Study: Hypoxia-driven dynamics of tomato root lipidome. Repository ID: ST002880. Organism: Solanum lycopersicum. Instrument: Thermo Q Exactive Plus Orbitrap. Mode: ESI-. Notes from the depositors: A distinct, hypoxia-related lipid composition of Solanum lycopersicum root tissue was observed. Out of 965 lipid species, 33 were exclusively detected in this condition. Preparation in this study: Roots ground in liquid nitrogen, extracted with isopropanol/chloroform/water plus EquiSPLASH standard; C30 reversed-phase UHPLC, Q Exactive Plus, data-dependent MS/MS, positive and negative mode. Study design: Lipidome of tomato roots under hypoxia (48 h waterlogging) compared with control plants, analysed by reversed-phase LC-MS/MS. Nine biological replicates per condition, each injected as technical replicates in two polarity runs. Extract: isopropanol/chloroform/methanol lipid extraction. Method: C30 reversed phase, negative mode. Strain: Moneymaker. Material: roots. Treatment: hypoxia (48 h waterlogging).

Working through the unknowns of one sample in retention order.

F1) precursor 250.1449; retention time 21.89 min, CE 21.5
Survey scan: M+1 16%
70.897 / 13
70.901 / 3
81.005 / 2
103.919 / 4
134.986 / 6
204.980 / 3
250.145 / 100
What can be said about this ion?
Reads as inorganic or metal-containing ion.

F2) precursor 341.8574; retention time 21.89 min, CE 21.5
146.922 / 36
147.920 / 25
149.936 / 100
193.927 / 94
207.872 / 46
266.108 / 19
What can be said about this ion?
Reads as inorganic or metal-containing ion.

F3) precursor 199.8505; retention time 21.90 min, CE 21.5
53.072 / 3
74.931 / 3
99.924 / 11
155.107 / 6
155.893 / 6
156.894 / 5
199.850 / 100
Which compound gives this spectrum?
Reads as inorganic or metal-containing ion.

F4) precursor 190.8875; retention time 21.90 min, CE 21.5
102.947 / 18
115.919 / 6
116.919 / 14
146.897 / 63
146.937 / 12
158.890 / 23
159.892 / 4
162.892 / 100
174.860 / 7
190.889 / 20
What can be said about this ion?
Reads as inorganic or metal-containing ion. The spectrum may be mixed.

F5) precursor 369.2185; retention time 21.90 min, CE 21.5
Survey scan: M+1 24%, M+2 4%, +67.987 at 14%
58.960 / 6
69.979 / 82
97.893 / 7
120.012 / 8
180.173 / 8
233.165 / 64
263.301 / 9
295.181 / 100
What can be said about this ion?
Tentative composition C22H29N2O3-. A better scan would help confirm this.
Peak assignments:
  m/z 233.165 C14H21N2O-
  m/z 295.181 C19H23N2O- (loss of C3H6O2)

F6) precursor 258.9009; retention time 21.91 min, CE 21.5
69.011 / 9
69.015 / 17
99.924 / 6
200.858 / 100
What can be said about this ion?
Reads as inorganic or metal-containing ion. A better scan would help confirm this.

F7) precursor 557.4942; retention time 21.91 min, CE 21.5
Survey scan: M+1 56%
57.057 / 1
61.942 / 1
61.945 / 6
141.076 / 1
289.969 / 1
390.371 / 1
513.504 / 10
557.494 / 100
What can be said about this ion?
Ion C37H65O3-, likely [M-H]- of C37H66O3; structure open.
Peak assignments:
  m/z 513.504 C36H65O- (loss of CO2)
  m/z 557.494 C37H65O3- (precursor)

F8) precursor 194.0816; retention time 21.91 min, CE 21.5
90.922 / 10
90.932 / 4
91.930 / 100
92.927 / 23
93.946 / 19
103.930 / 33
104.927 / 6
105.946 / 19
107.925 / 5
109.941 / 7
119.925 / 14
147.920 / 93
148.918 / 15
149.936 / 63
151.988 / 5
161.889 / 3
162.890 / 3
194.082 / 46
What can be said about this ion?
Reads as inorganic or metal-containing ion. The spectrum may be mixed.
